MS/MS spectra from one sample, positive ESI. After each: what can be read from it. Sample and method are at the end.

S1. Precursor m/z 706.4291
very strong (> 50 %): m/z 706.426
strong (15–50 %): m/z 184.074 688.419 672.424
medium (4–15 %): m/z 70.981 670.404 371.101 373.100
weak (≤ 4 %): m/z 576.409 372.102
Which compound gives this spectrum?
Ion formula probably C35H65NO11P+. Retention time: 16.1 min.
Fragment ions: m/z 688.419 C35H63NO10P+ | m/z 706.426 C35H65NO11P+ (precursor)

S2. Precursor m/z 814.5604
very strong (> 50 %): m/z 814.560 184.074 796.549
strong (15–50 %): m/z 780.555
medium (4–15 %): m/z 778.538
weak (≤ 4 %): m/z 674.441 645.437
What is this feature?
Ion formula probably C44H81NO10P+. Retention time: 15.9 min.
Fragment ions: m/z 674.441 C35H65NO9P+ | m/z 778.538 C44H77NO8P+ | m/z 796.549 C44H79NO9P+ | m/z 814.560 C44H81NO10P+ (precursor)

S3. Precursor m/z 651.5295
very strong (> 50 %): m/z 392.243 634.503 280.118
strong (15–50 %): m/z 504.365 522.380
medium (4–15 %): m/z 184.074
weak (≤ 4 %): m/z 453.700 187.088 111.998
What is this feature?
Ion formula probably C43H69O4+. The selected precursor is its M+2 isotope peak. Retention time: 16.3 min.

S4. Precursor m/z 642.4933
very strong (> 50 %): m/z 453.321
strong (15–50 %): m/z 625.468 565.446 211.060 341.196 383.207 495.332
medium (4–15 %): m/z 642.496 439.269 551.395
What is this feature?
Ion formula probably C36H68NO8+. A better scan would help confirm this. Retention time: 16.3 min.
Fragment ions: m/z 211.060 C10H11O5+ | m/z 341.196 C18H29O6+ | m/z 453.321 C26H45O6+ | m/z 565.446 C34H61O6+ | m/z 625.468 C36H65O8+ | m/z 642.496 C36H68NO8+ (precursor)

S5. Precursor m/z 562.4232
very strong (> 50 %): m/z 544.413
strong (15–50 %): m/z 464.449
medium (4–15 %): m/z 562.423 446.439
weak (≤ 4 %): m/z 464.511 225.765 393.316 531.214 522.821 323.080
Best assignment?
Ion formula probably C30H61NO6P+. A better scan would help confirm this. Retention time: 15.4 min.
Fragment ions: m/z 464.449 C30H58NO2+ | m/z 544.413 C30H59NO5P+ | m/z 562.423 C30H61NO6P+ (precursor)

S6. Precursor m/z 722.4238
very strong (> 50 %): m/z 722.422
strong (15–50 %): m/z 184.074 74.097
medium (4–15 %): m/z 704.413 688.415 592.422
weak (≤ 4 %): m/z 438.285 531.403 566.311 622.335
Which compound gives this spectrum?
Neutral losses: H2O to 704.413. Retention time: 15.8 min.

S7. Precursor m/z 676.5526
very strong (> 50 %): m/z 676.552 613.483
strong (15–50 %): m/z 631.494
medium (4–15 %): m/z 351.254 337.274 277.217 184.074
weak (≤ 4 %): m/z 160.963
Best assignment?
Ion formula probably C41H74NO6+. Retention time: 16.1 min.
Fragment ions: m/z 277.217 C18H29O2+ | m/z 337.274 C21H37O3+ | m/z 351.254 C21H35O4+ | m/z 613.483 C39H65O5+ | m/z 631.494 C39H67O6+ | m/z 676.552 C41H74NO6+ (precursor)

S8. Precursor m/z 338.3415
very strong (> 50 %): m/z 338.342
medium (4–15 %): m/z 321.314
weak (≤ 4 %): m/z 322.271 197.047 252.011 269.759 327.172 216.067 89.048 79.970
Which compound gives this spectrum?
Ion formula probably C22H44NO+. A better scan would help confirm this. Retention time: 15.7 min.

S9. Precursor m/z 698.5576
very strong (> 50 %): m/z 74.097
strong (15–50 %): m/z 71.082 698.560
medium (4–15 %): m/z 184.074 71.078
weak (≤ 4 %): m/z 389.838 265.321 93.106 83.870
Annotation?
Ion formula probably C40H76NO8+. Retention time: 16.0 min.
Fragment ions: m/z 74.097 C4H12N+ | m/z 698.560 C40H76NO8+ (precursor)

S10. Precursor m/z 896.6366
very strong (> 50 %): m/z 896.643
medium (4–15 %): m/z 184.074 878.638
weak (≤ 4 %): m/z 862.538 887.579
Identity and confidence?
C50H91NO10P+; most likely C50H90NO10P as [M+H]+. No structure assigned. Likely class: Glycerophospholipids. A better scan would help confirm this. Retention time: 15.6 min.

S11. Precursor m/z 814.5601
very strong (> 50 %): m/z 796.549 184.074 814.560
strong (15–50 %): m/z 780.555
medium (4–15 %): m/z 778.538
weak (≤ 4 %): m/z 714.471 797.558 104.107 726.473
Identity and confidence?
Ion formula probably C44H81NO10P+. Likely class: Glycerophospholipids. Retention time: 15.5 min.
Fragment ions: m/z 778.538 C44H77NO8P+ | m/z 796.549 C44H79NO9P+ | m/z 814.560 C44H81NO10P+ (precursor)

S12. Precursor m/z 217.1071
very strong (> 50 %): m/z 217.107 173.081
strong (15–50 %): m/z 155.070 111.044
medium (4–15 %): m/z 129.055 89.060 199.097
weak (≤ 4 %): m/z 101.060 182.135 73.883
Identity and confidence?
Ion formula probably C10H17O5+. A better scan would help confirm this. Retention time: 15.9 min.
Structure candidates for C10H16O5 [M+H]+, most likely first: Lactone G (AA-DEG), O=C1CCCCC(=O)OCCOCCO1 (0.39) | not listed (0.61)
Fragment ions: m/z 89.060 C4H9O2+ | m/z 111.044 C6H7O2+ | m/z 129.055 C6H9O3+ | m/z 155.070 C8H11O3+ | m/z 173.081 C8H13O4+ | m/z 199.097 C10H15O4+ | m/z 217.107 C10H17O5+ (precursor)

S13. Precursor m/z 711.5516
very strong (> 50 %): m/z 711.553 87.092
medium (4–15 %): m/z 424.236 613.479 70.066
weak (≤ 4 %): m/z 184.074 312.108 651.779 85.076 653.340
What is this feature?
Small ions: 87.092 C4H11N2+, 70.066 C4H8N+. Retention time: 16.0 min.

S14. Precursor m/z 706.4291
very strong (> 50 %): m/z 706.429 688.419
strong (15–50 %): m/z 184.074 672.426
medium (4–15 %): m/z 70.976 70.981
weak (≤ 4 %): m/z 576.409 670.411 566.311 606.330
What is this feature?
Ion formula probably C35H65NO11P+. Retention time: 15.8 min.
Fragment ions: m/z 670.411 C35H61NO9P+ | m/z 688.419 C35H63NO10P+ | m/z 706.429 C35H65NO11P+ (precursor)

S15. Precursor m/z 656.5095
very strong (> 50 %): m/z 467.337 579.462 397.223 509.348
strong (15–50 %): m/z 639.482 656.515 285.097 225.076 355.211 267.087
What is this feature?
Ion formula probably C37H70NO8+. A better scan would help confirm this. Retention time: 16.3 min.
Fragment ions: m/z 225.076 C11H13O5+ | m/z 267.087 C13H15O6+ | m/z 285.097 C13H17O7+ | m/z 355.211 C19H31O6+ | m/z 467.337 C27H47O6+ | m/z 579.462 C35H63O6+ | m/z 639.482 C37H67O8+ | m/z 656.515 C37H70NO8+ (precursor)

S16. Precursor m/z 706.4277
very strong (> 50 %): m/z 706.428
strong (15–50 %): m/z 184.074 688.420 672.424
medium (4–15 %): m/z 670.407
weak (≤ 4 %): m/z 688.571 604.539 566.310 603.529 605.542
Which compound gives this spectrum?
Candidate ion formulas, none certain: C33H66NNaO11P+ 0.09. Retention time: 16.3 min.

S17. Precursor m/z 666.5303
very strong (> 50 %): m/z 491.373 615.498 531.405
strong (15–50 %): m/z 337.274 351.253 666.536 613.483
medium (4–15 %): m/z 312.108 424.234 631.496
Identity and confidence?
Ion formula probably C39H72NO7+. Retention time: 15.9 min.
Fragment ions: m/z 337.274 C21H37O3+ | m/z 351.253 C21H35O4+ | m/z 491.373 C30H51O5+ | m/z 613.483 C39H65O5+ | m/z 631.496 C39H67O6+ | m/z 666.536 C39H72NO7+ (precursor)

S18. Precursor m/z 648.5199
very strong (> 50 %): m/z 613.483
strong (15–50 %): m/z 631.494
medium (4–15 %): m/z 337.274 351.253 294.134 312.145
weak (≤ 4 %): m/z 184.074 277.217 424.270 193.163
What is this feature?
Ion formula probably C39H70NO6+. A better scan would help confirm this. Retention time: 16.1 min.
Fragment ions: m/z 294.134 C15H20NO5+ | m/z 312.145 C15H22NO6+ | m/z 337.274 C21H37O3+ | m/z 351.253 C21H35O4+ | m/z 613.483 C39H65O5+ | m/z 631.494 C39H67O6+

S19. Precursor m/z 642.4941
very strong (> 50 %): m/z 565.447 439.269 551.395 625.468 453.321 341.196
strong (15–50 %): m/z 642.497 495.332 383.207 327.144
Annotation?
Ion formula probably C36H68NO8+. A better scan would help confirm this. Retention time: 16.1 min.
Fragment ions: m/z 327.144 C16H23O7+ | m/z 341.196 C18H29O6+ | m/z 453.321 C26H45O6+ | m/z 565.447 C34H61O6+ | m/z 625.468 C36H65O8+ | m/z 642.497 C36H68NO8+ (precursor)

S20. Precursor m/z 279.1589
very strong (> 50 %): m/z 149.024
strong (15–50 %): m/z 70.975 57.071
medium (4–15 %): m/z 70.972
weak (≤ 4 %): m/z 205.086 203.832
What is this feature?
C16H23O4+; most likely C16H22O4 as [M+H]+. No structure assigned. A better scan would help confirm this. Retention time: 15.9 min.
Structure candidates for C16H22O4 [M+H]+, most likely first: Dibutyl phthalate, CCCCOC(=O)c1ccccc1C(=O)OCCCC (0.30) | Diisobutyl phthalate, CC(C)COC(=O)c1ccccc1C(=O)OCC(C)C (0.11) | MEHP, CCCCC(CC)COC(=O)c1ccccc1C(=O)O (0.04) | not listed (0.55)
Fragment ions: m/z 57.071 C4H9+ | m/z 149.024 C8H5O3+

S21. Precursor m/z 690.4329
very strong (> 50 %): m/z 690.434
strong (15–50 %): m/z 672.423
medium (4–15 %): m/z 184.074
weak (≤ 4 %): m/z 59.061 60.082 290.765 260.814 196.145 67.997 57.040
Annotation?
Candidate ion formulas, none certain: C35H61N3NaO9+ 0.73. Top candidate: [M+Na]+ of C35H61N3O9. Assuming C35H61N3NaO9+: main product ions: 672.423 C35H59N3NaO8+, 60.082 C3H10N+, 59.061 C2H7N2+. Retention time: 15.9 min.

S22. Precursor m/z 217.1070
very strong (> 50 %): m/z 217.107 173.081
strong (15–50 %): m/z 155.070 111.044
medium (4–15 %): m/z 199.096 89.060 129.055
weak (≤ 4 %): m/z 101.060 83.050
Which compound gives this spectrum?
C10H17O5+; most likely C10H16O5 as [M+H]+. No structure assigned. A better scan would help confirm this. Retention time: 16.0 min.
Structure candidates for C10H16O5 [M+H]+, most likely first: Lactone G (AA-DEG), O=C1CCCCC(=O)OCCOCCO1 (0.45) | not listed (0.55)
Fragment ions: m/z 89.060 C4H9O2+ | m/z 111.044 C6H7O2+ | m/z 129.055 C6H9O3+ | m/z 155.070 C8H11O3+ | m/z 173.081 C8H13O4+ | m/z 199.096 C10H15O4+ | m/z 217.107 C10H17O5+ (precursor)

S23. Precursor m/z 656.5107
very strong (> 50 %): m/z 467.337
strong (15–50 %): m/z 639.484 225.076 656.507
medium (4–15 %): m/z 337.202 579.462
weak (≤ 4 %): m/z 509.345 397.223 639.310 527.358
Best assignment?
C37H70NO8+; most likely C37H66O8 as [M+NH4]+. No structure assigned. A better scan would help confirm this. Retention time: 16.1 min.
Fragment ions: m/z 225.076 C11H13O5+ | m/z 337.202 C19H29O5+ | m/z 467.337 C27H47O6+ | m/z 579.462 C35H63O6+ | m/z 639.484 C37H67O8+ | m/z 656.507 C37H70NO8+ (precursor)

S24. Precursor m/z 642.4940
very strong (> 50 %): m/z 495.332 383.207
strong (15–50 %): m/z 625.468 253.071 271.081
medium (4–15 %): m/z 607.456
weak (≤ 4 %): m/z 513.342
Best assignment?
Ion formula probably C36H68NO8+. A better scan would help confirm this. Some main peaks are unassigned, so the spectrum may be mixed. Retention time: 15.8 min.

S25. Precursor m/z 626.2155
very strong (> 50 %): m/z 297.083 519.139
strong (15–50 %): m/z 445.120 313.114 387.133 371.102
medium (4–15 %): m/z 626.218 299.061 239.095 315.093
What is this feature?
Likely siloxane background ion. A better scan would help confirm this. Retention time: 16.3 min.

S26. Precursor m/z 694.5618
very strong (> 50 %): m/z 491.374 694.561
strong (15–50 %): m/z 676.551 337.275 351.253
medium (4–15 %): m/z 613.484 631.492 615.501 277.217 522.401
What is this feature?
Candidate ion formulas, none certain: C41H76NO7+ 0.78. Top candidate: [M+H]+ of C41H75NO7. Assuming C41H76NO7+: assigned ions: 676.551 C41H74NO6+, 631.492 C39H67O6+, 615.501 C39H67O5+, 613.484 C39H65O5+, 491.374 C30H51O5+, 351.253 C21H35O4+, 337.275 C21H37O3+, 277.217 C18H29O2+. Retention time: 16.0 min.

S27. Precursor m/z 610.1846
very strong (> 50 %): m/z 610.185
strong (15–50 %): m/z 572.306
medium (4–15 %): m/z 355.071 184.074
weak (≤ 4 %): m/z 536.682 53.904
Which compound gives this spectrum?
Likely siloxane background ion. A better scan would help confirm this. Retention time: 16.2 min.

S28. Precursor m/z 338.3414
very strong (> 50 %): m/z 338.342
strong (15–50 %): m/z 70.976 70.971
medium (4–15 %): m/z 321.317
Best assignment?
The ion is C22H44NO+. A better scan would help confirm this. Retention time: 15.9 min.

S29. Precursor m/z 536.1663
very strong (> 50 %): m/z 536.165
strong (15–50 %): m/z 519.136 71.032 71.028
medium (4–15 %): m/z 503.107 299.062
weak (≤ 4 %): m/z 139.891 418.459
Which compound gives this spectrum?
Likely siloxane background ion. A better scan would help confirm this. Retention time: 15.6 min.

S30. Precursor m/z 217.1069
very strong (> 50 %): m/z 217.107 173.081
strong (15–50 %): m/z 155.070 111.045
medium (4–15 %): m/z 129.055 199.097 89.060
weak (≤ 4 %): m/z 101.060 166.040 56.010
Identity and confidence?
Ion formula probably C10H17O5+. A better scan would help confirm this. Retention time: 15.5 min.
Structure candidates for C10H16O5 [M+H]+, most likely first: Lactone G (AA-DEG), O=C1CCCCC(=O)OCCOCCO1 (0.45) | not listed (0.55)
Fragment ions: m/z 89.060 C4H9O2+ | m/z 111.045 C6H7O2+ | m/z 129.055 C6H9O3+ | m/z 155.070 C8H11O3+ | m/z 173.081 C8H13O4+ | m/z 199.097 C10H15O4+ | m/z 217.107 C10H17O5+ (precursor)

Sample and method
Acquired on: Q Exactive
Material: lipid standard mix
Run type: standard
Dataset: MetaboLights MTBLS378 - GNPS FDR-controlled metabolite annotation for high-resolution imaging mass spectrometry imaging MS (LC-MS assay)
